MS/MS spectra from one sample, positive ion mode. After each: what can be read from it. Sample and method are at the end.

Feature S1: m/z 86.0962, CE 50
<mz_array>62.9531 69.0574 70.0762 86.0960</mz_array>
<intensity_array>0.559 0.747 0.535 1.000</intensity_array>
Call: Tentative composition C5H12N+. May be an in-source fragment. Retention 18.0 min.

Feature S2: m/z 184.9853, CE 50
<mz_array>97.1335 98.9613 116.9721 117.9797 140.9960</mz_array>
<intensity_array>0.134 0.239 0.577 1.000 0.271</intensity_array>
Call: Likely inorganic or metal-containing ion. (p = 0.65). Retention 18.1 min.

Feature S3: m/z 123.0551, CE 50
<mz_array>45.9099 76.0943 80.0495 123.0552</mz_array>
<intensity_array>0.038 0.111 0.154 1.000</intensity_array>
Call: Ion C6H7N2O+, likely [M+H]+ of C6H6N2O; structure open. (p = 0.79). Retention 18.0 min.
Fragment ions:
  m/z 80.0495 C5H6N+ loss of HNCO
  m/z 123.0552 C6H7N2O+ (precursor)
Structure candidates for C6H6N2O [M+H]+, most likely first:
  Nicotinamide, NC(=O)c1cccnc1: 32%
  Isonicotinamide, NC(=O)c1ccncc1: 10%
  4H-pyrrolo[1,2-e][1,2,5]oxadiazine, C1=NOc2cccn2C1: 8%
  other: 50%

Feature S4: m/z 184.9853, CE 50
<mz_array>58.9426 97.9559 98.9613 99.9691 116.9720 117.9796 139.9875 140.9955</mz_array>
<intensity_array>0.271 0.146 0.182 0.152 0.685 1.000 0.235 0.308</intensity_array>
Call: Likely inorganic or metal-containing ion. (p = 0.80). Retention 17.8 min.

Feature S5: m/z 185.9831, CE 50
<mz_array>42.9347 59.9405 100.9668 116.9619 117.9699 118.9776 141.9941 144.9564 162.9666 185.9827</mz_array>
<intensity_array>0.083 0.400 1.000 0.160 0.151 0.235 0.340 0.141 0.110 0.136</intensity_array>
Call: Likely inorganic or metal-containing ion. (p = 0.80). Retention 18.1 min.

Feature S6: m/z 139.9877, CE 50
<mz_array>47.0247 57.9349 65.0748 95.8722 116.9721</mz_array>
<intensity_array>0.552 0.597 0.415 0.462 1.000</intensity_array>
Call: Likely inorganic or metal-containing ion. (p = 0.65). Retention 17.9 min.

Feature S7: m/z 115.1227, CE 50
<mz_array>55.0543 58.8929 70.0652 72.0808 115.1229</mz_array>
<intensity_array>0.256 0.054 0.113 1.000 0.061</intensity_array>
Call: Ion C6H15N2+, likely [M+H]+ of C6H14N2; structure open. (p = 0.74). Retention 17.8 min.
Fragment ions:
  m/z 55.0543 C4H7+ loss of C2H8N2
  m/z 70.0652 C4H8N+ loss of C2H7N
  m/z 72.0808 C4H10N+ loss of C2H5N
  m/z 115.1229 C6H15N2+ (precursor)
Structure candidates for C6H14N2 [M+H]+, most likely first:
  2,4,5-trimethylimidazolidine, CC1NC(C)C(C)N1: 5%
  2-methyl-1,3-diazepane, CC1NCCCCN1: 4%
  N'-ethenylbutane-1,4-diamine, C=CNCCCCN: 4%
  2-(aziridin-1-yl)-2-methylpropan-1-amine, CC(C)(CN)N1CC1: 3%
  other: 84%

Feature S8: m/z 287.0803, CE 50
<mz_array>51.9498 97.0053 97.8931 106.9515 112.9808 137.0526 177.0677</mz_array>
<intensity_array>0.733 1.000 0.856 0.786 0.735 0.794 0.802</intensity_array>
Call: Tentative composition C9H21O6P2+. A better scan would help confirm this. Retention 17.8 min.

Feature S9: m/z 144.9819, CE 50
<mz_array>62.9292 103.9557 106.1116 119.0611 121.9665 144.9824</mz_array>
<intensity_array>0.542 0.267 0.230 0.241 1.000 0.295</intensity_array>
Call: Likely inorganic or metal-containing ion. (p = 0.65) The spectrum may be mixed. Retention 18.1 min.

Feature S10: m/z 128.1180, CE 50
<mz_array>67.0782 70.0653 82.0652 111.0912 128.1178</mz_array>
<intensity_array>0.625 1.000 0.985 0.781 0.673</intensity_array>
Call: Ion C6H14N3+, likely [M+H]+ of C6H13N3; structure open. (p = 0.82) The spectrum may be mixed. Retention 17.9 min.
Fragment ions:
  m/z 70.0653 C4H8N+ loss of C2H6N2
  m/z 82.0652 C5H8N+ loss of CH6N2
  m/z 111.0912 C6H11N2+ loss of NH3
  m/z 128.1178 C6H14N3+ (precursor)

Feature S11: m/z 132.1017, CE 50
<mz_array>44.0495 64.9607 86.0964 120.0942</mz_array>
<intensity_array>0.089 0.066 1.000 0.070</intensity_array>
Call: Ion C6H14NO2+, likely [M+H]+ of C6H13NO2; structure open. Likely class: Carboxylic acids and derivatives. (p = 0.85). Retention 17.9 min.
Fragment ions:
  m/z 44.0495 C2H6N+ loss of C4H8O2
  m/z 86.0964 C5H12N+ loss of CH2O2
Structure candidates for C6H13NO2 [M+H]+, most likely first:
  Leucine, CC(C)CC(N)C(=O)O: 17%
  Norleucine, CCCCC(N)C(=O)O: 3%
  other: 80%

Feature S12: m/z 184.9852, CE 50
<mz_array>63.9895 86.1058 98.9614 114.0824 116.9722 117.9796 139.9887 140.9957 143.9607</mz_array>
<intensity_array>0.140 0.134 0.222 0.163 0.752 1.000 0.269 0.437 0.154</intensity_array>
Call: Likely inorganic or metal-containing ion. (p = 0.80). Retention 17.9 min.

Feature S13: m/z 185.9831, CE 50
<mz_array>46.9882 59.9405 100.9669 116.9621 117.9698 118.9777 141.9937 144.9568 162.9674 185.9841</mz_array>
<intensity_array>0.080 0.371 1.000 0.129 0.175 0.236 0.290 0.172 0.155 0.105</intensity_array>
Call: Likely inorganic or metal-containing ion. (p = 0.80). Retention 17.9 min.

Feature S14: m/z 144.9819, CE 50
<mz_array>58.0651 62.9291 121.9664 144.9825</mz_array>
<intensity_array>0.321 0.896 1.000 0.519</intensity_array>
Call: Likely inorganic or metal-containing ion. A better scan would help confirm this. (p = 0.78) The spectrum may be mixed. Retention 18.0 min.

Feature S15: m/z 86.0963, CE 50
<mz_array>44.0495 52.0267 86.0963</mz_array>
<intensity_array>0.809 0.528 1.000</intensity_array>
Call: Ion C5H12N+, likely [M+H]+ of C5H11N; structure open. A better scan would help confirm this. (p = 0.77). Retention 17.9 min.
Fragment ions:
  m/z 44.0495 C2H6N+ loss of C3H6
  m/z 86.0963 C5H12N+ (precursor)
Structure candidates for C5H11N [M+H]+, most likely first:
  Piperidine, C1CCNCC1: 21%
  Cyclopentylamine, NC1CCCC1: 3%
  2-Methylpyrrolidine, CC1CCCN1: 3%
  other: 73%

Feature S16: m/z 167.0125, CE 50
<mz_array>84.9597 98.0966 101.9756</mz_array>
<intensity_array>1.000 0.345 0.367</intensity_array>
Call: Likely calcium adduct ion: CaC5H7N2O2+. A better scan would help confirm this. (p = 0.85). Retention 18.0 min.

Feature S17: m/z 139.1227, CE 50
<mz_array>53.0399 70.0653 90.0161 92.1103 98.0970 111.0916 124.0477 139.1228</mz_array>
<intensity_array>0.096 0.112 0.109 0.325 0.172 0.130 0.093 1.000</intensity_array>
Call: Composition C8H15N2+; not identified further. A better scan would help confirm this. Retention 17.9 min.

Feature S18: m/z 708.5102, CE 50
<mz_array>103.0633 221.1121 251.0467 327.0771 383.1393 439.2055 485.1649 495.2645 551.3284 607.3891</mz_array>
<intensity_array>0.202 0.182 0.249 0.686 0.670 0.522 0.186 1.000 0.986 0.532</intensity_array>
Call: Candidate ion formulas, none certain: C44H71NO4P+ 0.41. Retention 18.0 min.

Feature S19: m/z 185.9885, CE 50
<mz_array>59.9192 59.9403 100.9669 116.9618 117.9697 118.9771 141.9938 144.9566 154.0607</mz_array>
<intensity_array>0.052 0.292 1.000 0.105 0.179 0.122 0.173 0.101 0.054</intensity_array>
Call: Likely inorganic or metal-containing ion. (p = 0.80) The spectrum may be mixed. Retention 17.8 min.

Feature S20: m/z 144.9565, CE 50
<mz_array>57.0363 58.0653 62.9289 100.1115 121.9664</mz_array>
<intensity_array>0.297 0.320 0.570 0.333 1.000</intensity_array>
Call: Likely inorganic or metal-containing ion. (p = 0.80) The spectrum may be mixed. Retention 17.9 min.

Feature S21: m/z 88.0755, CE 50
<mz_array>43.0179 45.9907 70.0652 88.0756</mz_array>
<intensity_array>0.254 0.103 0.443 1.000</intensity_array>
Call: Ion C4H10NO+, likely [M+H]+ of C4H9NO; structure open. (p = 0.83). Retention 18.0 min.
Fragment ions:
  m/z 43.0179 C2H3O+ loss of C2H7N
  m/z 70.0652 C4H8N+ loss of H2O
  m/z 88.0756 C4H10NO+ (precursor)
Structure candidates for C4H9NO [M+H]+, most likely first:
  3-aminobut-3-en-2-ol, C=C(N)C(C)O: 5%
  2-(1-Aziridinyl)ethanol, OCCN1CC1: 5%
  (1-methylaziridin-2-yl)methanol, CN1CC1CO: 3%
  other: 87%

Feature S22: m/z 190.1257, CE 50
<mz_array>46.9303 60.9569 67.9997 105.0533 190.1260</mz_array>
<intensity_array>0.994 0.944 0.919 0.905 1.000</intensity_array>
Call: Tentative composition C9H20NOS+. A better scan would help confirm this. Much of the strong signal is not assigned to this ion. Retention 18.0 min.

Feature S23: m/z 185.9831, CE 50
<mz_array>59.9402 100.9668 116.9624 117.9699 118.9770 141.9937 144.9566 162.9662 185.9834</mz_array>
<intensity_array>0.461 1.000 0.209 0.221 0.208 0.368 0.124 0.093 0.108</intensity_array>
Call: Likely inorganic or metal-containing ion. (p = 0.80). Retention 18.0 min.

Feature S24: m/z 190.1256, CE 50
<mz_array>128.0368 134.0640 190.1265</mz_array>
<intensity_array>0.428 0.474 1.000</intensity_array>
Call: Ion C9H20NOS+, likely [M+H]+ of C9H19NOS; structure open. A better scan would help confirm this. (p = 0.85). Retention 17.9 min.
Fragment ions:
  m/z 134.0640 C5H12NOS+ loss of C4H8
  m/z 190.1265 C9H20NOS+ (precursor)

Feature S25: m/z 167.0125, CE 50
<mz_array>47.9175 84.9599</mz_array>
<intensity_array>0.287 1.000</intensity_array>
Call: Likely calcium adduct ion: CaC5H7N2O2+. A better scan would help confirm this. (p = 0.85). Retention 17.8 min.

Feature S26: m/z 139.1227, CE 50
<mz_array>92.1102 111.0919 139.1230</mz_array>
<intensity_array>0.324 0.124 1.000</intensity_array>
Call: Composition C8H15N2+; not identified further. A better scan would help confirm this. Retention 17.8 min.

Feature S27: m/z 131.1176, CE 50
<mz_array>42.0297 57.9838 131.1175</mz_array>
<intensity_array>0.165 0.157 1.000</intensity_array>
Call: Composition C6H15N2O+; not identified further. A better scan would help confirm this. Retention 17.9 min.

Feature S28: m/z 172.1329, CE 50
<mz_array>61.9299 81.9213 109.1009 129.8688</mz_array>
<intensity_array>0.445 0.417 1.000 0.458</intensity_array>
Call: Composition C9H18NO2+; not identified further. Much of the strong signal is not assigned to this ion. Retention 18.0 min.

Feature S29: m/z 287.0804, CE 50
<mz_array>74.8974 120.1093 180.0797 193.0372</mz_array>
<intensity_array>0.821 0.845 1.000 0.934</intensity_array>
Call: Tentative composition C9H21O6P2+. A better scan would help confirm this. Much of the strong signal is not assigned to this ion. Retention 17.9 min.

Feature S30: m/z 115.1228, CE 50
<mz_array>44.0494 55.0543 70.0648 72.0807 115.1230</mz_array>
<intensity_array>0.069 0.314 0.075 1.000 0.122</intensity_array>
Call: Ion C6H15N2+, likely [M+H]+ of C6H14N2; structure open. (p = 0.74). Retention 18.0 min.
Fragment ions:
  m/z 44.0494 C2H6N+ loss of C4H9N
  m/z 55.0543 C4H7+ loss of C2H8N2
  m/z 70.0648 C4H8N+ loss of C2H7N
  m/z 72.0807 C4H10N+ loss of C2H5N
  m/z 115.1230 C6H15N2+ (precursor)
Structure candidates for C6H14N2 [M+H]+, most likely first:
  2,4,5-trimethylimidazolidine, CC1NC(C)C(C)N1: 5%
  2-methyl-1,3-diazepane, CC1NCCCCN1: 4%
  N'-ethenylbutane-1,4-diamine, C=CNCCCCN: 4%
  2-(aziridin-1-yl)-2-methylpropan-1-amine, CC(C)(CN)N1CC1: 3%
  other: 84%

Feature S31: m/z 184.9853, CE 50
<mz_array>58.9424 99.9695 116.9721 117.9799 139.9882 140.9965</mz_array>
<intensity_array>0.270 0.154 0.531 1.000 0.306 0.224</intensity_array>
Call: Likely inorganic or metal-containing ion. (p = 0.80). Retention 18.0 min.

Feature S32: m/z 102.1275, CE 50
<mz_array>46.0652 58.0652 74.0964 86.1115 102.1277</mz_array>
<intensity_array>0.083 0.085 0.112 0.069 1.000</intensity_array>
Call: Ion C6H16N+, likely [M+H]+ of C6H15N; structure open. Likely class: Organonitrogen compounds. (p = 0.80). Retention 17.9 min.
Fragment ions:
  m/z 46.0652 C2H8N+ loss of C4H8
  m/z 58.0652 C3H8N+ loss of C3H8
  m/z 74.0964 C4H12N+ loss of C2H4
  m/z 102.1277 C6H16N+ (precursor)
Structure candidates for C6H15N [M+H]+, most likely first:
  Triethylamine, CCN(CC)CC: 30%
  hexylamine, CCCCCCN: 19%
  1,3-Dimethylbutylamine, CC(C)CC(C)N: 4%
  other: 47%

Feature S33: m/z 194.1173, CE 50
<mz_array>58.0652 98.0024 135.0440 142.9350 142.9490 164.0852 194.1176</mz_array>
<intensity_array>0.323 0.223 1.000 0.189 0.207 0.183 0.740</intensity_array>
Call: Neutral losses: C3H9N to 135.0440. Retention 17.9 min.

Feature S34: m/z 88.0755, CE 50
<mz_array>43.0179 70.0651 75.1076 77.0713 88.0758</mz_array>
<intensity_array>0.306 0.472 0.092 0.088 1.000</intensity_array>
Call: Ion C4H10NO+, likely [M+H]+ of C4H9NO; structure open. (p = 0.80). Retention 17.8 min.
Fragment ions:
  m/z 43.0179 C2H3O+ loss of C2H7N
  m/z 70.0651 C4H8N+ loss of H2O
  m/z 88.0758 C4H10NO+ (precursor)
Structure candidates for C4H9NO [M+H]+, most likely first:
  2-(1-Aziridinyl)ethanol, OCCN1CC1: 25%
  3-aminobut-3-en-2-ol, C=C(N)C(C)O: 5%
  (1-methylaziridin-2-yl)methanol, CN1CC1CO: 5%
  other: 65%

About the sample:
MS platform: Thermo Orbitrap Exploris 240
Sample metadata: run type: blank
Data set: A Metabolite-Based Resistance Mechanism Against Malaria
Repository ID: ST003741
